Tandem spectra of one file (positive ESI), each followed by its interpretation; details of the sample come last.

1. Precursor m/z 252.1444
69.070 (18) "C5H9+"
81.034 (20) "C5H5O+"
85.029 (9) "C4H5O2+"
97.065 (9) "C6H9O+"
108.044 (7)
116.107 (8)
125.060 (27) "C7H9O2+"
127.039 (20) "C6H7O3+"
137.107 (19)
143.070 (67) "C7H11O3+"
161.081 (16) "C7H13O4+"
176.070 (8)
188.071 (12)
197.118 (12)
206.081 (12)
217.107 (100) "C10H17O5+"
218.111 (14)
234.076 (9)
ID: Ion C10H22NO6+, likely [M+NH4]+ of C10H18O6; structure open. (p = 0.75). Retention time: 82 s.
Structure candidates for C10H18O6 [M+NH4]+, most likely first: 7-(2,3-dihydroxypropoxy)-7-oxoheptanoic acid, O=C(O)CCCCCC(=O)OCC(O)CO (in silico) 0.11; 6-O-(2,3-dihydroxypropyl) 1-O-methyl hexanedioate, COC(=O)CCCCC(=O)OCC(O)CO (in silico) 0.04; not listed 0.85

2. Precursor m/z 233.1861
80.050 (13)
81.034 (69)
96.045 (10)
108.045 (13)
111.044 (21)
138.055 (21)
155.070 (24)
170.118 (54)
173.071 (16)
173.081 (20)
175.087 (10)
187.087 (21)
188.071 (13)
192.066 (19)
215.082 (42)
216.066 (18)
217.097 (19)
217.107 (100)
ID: Tentative composition C11H25N2O3+. This ion alone may not settle the call. Much of the strong signal is not assigned to this ion. Retention time: 87 s.

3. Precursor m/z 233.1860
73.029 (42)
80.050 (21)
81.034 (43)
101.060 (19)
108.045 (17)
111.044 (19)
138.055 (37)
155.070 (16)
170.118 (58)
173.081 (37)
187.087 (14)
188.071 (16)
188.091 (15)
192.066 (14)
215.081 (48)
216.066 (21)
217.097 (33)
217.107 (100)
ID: Fragments with one fitting formula: 101.060 C5H9O2+, 73.029 C3H5O2+. No formula scored well. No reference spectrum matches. Retention time: 141 s.

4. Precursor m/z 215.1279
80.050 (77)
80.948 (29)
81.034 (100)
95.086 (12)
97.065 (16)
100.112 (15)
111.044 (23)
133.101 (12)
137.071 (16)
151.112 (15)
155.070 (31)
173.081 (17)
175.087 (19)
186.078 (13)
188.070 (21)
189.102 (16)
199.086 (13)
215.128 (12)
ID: Tentative composition C11H19O4+. This ion alone may not settle the call. Retention time: 169 s.

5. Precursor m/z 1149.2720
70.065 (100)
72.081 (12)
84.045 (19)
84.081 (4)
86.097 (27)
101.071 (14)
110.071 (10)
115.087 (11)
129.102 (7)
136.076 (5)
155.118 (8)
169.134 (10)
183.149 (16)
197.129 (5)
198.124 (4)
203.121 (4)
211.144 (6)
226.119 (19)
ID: Fragments with one fitting formula: 169.134 C9H17N2O+, 155.118 C8H15N2O+, 129.102 C6H13N2O+, 115.087 C5H11N2O+, 110.071 C5H8N3+, 101.071 C4H9N2O+, 86.097 C5H12N+, 84.045 C4H6NO+, 72.081 C4H10N+, 70.065 C4H8N+. Commonly read as 86.097 (leucine or isoleucine immonium), 84.045 (glutamate or glutamine fragment), 70.065 (proline immonium), though other structures fit. No formula scored well. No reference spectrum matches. Retention time: 243 s.

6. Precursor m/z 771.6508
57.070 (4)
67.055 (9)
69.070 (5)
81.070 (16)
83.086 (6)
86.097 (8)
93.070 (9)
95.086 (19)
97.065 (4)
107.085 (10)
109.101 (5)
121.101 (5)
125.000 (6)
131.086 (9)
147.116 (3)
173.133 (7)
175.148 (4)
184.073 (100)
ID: Fragments with one fitting formula: 173.133 C13H17+, 131.086 C10H11+, 121.101 C9H13+, 107.085 C8H11+, 95.086 C7H11+, 93.070 C7H9+, 86.097 C5H12N+, 83.086 C6H11+, 81.070 C6H9+, 67.055 C5H7+. No formula scored well. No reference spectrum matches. Retention time: 399 s.

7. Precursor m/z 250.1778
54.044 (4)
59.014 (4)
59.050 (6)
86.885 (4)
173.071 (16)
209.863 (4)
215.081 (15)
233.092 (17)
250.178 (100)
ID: Ion formula C13H25NNaO2+; adduct and structure open. This ion alone may not settle the call. Retention time: 404 s.

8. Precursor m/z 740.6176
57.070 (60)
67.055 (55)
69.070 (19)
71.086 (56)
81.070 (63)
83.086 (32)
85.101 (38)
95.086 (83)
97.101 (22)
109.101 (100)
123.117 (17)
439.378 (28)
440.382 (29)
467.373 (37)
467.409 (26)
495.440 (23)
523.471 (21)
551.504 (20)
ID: Fragments with one fitting formula: 123.117 C9H15+, 109.101 C8H13+, 97.101 C7H13+, 95.086 C7H11+, 85.101 C6H13+, 83.086 C6H11+, 81.070 C6H9+, 71.086 C5H11+, 69.070 C5H9+, 67.055 C5H7+, 57.070 C4H9+. Formula candidates: C47H82NO5+ 0.36. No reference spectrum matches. Retention time: 449 s.

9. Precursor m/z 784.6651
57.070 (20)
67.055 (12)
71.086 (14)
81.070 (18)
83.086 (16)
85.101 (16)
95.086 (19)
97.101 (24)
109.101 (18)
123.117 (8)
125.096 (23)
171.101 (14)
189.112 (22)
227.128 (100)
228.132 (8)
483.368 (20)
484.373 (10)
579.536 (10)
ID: Fragments with one fitting formula: 171.101 C9H15O3+, 125.096 C8H13O+, 123.117 C9H15+, 109.101 C8H13+, 97.101 C7H13+, 95.086 C7H11+, 85.101 C6H13+, 83.086 C6H11+, 81.070 C6H9+, 71.086 C5H11+, 67.055 C5H7+, 57.070 C4H9+. No formula scored well. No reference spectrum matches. Retention time: 481 s.

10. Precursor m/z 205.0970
55.935 (10)
80.050 (17) "C5H6N+"
81.034 (100) "C5H5O+"
85.029 (19) "C4H5O2+"
97.029 (10) "C5H5O2+"
97.101 (10)
108.044 (20) "C6H6NO+"
110.060 (15) "C6H8NO+"
116.053 (11)
128.951 (35)
135.945 (10)
160.076 (24) "C10H10NO+"
163.940 (12)
176.972 (13)
178.086 (14) "C10H12NO2+"
187.087 (24) "C11H11N2O+"
188.071 (22) "C11H10NO2+"
205.097 (64) "C11H13N2O2+ precursor"
ID: Ion C11H13N2O2+, likely [M+H]+ of C11H12N2O2; structure open. (p = 0.80). Retention time: 522 s.

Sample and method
Species: Homo sapiens
Instrument: Q Exactive
Study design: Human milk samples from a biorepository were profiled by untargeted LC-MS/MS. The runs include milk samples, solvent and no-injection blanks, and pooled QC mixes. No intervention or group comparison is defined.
Material: human milk
